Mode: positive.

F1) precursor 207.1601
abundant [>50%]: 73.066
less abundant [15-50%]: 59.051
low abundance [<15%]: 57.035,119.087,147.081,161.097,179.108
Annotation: Tentative composition C10H23O4+. The call may need more than this one scan. (p = 0.70). tR 5.2 min.

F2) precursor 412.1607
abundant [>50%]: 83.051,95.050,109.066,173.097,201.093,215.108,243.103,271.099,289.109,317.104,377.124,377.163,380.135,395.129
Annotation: Neutral losses: CH4O to 380.135, H2O + NH3 to 377.124. Fragment formulas: 243.103 C15H15O3+, 173.097 C12H13O+. Tentative composition C19H26NO9+. (p = 0.88). tR 5.3 min.

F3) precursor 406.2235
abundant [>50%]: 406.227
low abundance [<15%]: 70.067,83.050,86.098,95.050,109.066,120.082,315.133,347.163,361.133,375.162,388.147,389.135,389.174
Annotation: Tentative composition C22H32NO6+. (p = 0.90). tR 4.7 min.

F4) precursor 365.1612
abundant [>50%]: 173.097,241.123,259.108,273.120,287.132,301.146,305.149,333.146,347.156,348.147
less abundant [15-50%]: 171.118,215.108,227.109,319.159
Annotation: Neutral losses: CH2O2 + H2O to 301.146. Fragment formulas: 301.146 C18H21O4+, 241.123 C16H17O2+, 173.097 C12H13O+, 171.118 C13H15+. C19H25O7+; most likely C19H24O7 as [M+H]+. No structure assigned. (p = 0.94). tR 5.3 min.

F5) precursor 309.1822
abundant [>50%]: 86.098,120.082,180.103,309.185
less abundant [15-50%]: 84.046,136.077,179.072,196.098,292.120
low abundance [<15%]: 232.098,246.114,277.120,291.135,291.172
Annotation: Fragment formulas: 196.098 C10H14NO3+, 180.103 C10H14NO2+, 136.077 C8H10NO+, 120.082 C8H10N+, 86.098 C5H12N+, 84.046 C4H6NO+. C16H25N2O4+; most likely C16H24N2O4 as [M+H]+. No structure assigned. Class: Carboxylic acids and derivatives. (p = 0.90). tR 4.3 min.

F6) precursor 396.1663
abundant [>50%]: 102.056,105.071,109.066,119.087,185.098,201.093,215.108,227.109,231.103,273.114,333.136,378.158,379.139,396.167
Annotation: Neutral losses: H2O to 378.158. Main product ions: 273.114 C16H17O4+, 231.103 C14H15O3+, 227.109 C15H15O2+. Composition C19H26NO8+; not identified further. (p = 1.00). tR 5.3 min.

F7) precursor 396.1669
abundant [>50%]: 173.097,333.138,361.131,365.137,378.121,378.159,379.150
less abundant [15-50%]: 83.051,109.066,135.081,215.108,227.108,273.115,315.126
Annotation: Neutral losses: H2O to 378.159, H2O + NH3 to 361.131. Assigned ions: 378.159 C19H24NO7+, 361.131 C19H21O7+, 333.138 C18H21O6+, 173.097 C12H13O+. Tentative composition C19H26NO8+. (p = 0.71). tR 4.4 min.

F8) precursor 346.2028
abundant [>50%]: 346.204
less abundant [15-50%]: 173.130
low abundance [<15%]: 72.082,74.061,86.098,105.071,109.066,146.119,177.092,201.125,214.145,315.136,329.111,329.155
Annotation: Fragment formulas: 146.119 C7H16NO2+, 86.098 C5H12N+. Tentative composition C20H28NO4+. (p = 0.89). tR 4.4 min.

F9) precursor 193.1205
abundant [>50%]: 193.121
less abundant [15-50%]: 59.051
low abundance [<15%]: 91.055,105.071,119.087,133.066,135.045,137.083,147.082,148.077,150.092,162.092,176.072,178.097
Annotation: Tentative composition C8H13N6+. The call may need more than this one scan. tR 4.0 min.

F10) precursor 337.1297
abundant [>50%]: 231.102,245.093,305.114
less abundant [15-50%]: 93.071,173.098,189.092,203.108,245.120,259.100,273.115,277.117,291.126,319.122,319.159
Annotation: Neutral losses: CH2O2 to 291.126, CH2O2 + H2O to 273.115. Peaks explained: 291.126 C16H19O5+, 231.102 C14H15O3+, 203.108 C13H15O2+, 189.092 C12H13O2+. C17H21O7+; most likely C17H20O7 as [M+H]+. No structure assigned. (p = 0.83). tR 5.3 min.

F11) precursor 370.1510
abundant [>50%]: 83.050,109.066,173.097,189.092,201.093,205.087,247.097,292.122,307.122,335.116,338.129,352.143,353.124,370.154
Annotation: Neutral losses: H2O + NH3 to 335.116. Fragment formulas: 352.143 C17H22NO7+, 335.116 C17H19O7+, 307.122 C16H19O6+. Tentative composition C17H24NO8+. (p = 0.54). tR 4.6 min.

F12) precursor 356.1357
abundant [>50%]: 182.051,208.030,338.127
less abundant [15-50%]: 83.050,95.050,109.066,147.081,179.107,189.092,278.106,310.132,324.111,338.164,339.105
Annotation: Neutral losses: H2O to 338.127, CH4O to 324.111, CH2O2 to 310.132. Fragment formulas: 338.127 C16H20NO7+, 324.111 C15H18NO7+, 278.106 C14H16NO5+, 179.107 C11H15O2+, 109.066 C7H9O+, 95.050 C6H7O+. Composition C16H22NO8+; not identified further. (p = 0.94). tR 4.2 min.

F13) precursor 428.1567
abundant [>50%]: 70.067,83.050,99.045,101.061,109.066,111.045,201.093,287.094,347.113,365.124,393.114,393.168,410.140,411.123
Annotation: Composition C19H26NO10+; not identified further. A better scan would help confirm this. (p = 0.96). tR 4.5 min.

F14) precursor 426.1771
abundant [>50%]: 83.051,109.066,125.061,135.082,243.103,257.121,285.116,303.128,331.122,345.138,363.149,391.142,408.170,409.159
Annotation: Neutral losses: H2O + NH3 to 391.142. Main product ions: 408.170 C20H26NO8+, 391.142 C20H23O8+, 83.051 C5H7O+. Tentative composition C20H28NO9+. (p = 0.59). tR 4.8 min.

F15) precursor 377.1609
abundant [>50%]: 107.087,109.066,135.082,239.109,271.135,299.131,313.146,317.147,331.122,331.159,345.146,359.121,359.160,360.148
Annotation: Neutral losses: CH2O2 + H2O to 313.146. Peaks explained: 313.146 C19H21O4+, 271.135 C17H19O3+, 239.109 C16H15O2+, 109.066 C7H9O+. Composition C20H25O7+; not identified further. (p = 0.91). tR 5.2 min.

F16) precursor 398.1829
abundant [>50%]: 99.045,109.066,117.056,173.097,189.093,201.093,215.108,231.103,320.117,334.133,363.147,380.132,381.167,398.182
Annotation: Neutral losses: H2O + NH3 to 363.147. Main product ions: 334.133 C17H20NO6+, 117.056 C5H9O3+. Tentative composition C19H28NO8+. (p = 0.57). tR 4.6 min.

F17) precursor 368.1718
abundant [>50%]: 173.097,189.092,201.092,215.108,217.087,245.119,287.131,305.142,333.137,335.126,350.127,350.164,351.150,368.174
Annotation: Neutral losses: H2O to 350.164, H2O + NH3 to 333.137. Assigned ions: 350.164 C18H24NO6+, 333.137 C18H21O6+, 305.142 C17H21O5+, 245.119 C15H17O3+, 201.092 C13H13O2+, 173.097 C12H13O+. Composition C18H26NO7+; not identified further. (p = 1.00). tR 4.9 min.

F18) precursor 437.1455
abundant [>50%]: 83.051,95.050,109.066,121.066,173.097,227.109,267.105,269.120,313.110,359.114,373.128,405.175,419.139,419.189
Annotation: Fragments: 419.139 C21H23O9+, 83.051 C5H7O+. Tentative composition C21H25O10+. (p = 0.84). tR 5.2 min.

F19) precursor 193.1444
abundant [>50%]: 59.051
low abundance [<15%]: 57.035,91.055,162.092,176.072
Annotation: Tentative composition C9H21O4+. The call may need more than this one scan. (p = 0.82). tR 3.8 min.
Chance of each structure for C9H20O4 [M+H]+: 2-[2-(2-hydroxypropoxy)propoxy]propan-1-ol, CC(O)COC(C)COC(C)CO: 0.15; 3-[3-(3-hydroxypropoxy)propoxy]propan-1-ol, OCCCOCCCOCCCO: 0.09; 1-[2-(2-hydroxypropoxy)propoxy]propan-2-ol, CC(O)COCC(C)OCC(C)O: 0.04; not listed: 0.72

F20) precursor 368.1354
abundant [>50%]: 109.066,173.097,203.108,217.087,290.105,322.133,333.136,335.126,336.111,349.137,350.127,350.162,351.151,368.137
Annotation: Neutral losses: H2O to 350.127, CH4O to 336.111. Tentative composition C17H22NO8+. (p = 0.81). tR 4.7 min.

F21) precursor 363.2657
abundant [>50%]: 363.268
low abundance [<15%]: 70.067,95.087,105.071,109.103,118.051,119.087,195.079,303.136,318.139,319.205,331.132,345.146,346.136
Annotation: Low-mass fragments fit 119.087 C9H11+, 118.051 C4H8NO3+, 105.071 C8H9+, 95.087 C7H11+, 70.067 C4H8N+. Commonly read as 70.067 (proline immonium), though other structures fit. tR 4.2 min.

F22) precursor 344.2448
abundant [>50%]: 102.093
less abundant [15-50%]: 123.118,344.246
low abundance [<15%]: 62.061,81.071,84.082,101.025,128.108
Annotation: Fragment formulas: 123.118 C9H15+, 102.093 C5H12NO+, 101.025 C4H5O3+, 84.082 C5H10N+, 81.071 C6H9+, 62.061 C2H8NO+. C18H34NO5+; most likely C18H33NO5 as [M+H]+. No structure assigned. (p = 0.81). tR 5.4 min.

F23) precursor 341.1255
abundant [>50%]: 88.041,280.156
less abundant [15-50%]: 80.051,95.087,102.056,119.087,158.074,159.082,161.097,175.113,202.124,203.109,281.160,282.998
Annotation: Low-mass fragments fit 119.087 C9H11+, 102.056 C4H8NO2+, 95.087 C7H11+, 88.041 C3H6NO2+, 80.051 C5H6N+. tR 4.7 min.

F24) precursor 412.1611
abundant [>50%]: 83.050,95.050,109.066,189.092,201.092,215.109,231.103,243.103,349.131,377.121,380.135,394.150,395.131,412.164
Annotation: Neutral losses: CH4O to 380.135. Fragments: 349.131 C18H21O7+, 243.103 C15H15O3+, 201.092 C13H13O2+, 109.066 C7H9O+, 95.050 C6H7O+, 83.050 C5H7O+. Tentative composition C19H26NO9+. (p = 0.88). tR 5.0 min.

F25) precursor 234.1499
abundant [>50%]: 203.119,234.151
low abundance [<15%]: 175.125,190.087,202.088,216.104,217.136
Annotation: Tentative composition C14H20NO2+. A better scan would help confirm this. tR 3.9 min.

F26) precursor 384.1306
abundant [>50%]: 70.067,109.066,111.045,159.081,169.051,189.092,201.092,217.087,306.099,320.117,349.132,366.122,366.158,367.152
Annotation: Neutral losses: H2O to 366.122, CH2O2 + H2O to 320.117. Main product ions: 366.122 C17H20NO8+, 306.099 C15H16NO6+, 169.051 C8H9O4+. Tentative composition C17H22NO9+. (p = 0.60). tR 4.1 min.

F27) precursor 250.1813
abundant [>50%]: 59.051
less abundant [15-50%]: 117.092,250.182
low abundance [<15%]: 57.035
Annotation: Composition C15H24NO2+; not identified further. A better scan would help confirm this. (p = 0.94). tR 4.9 min.

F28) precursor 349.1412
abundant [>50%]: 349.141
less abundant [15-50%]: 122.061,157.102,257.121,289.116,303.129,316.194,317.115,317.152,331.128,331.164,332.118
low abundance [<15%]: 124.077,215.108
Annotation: Neutral losses: CH4O to 317.115. Tentative composition C17H21N2O6+. The call may need more than this one scan. (p = 0.55). tR 4.9 min.

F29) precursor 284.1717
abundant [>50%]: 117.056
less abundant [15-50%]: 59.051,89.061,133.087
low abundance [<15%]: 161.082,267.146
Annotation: Neutral losses: NH3 to 267.146. Tentatively COC(=O)COCCOCCOCCOCCO (C11H22O7, [M+NH4]+). (p = 0.67). tR 3.9 min.
Chance of each structure for C11H22O7 [M+NH4]+: COC(=O)COCCOCCOCCOCCO: 0.67; not listed: 0.33

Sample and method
Listed for the study as a whole: Synechococcus, environmental samples
Instrument: Q Exactive
Material: marine DOM
Method: Pos mode, MS2
Data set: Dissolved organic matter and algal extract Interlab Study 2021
Keywords: Marine water, Phytoplankton
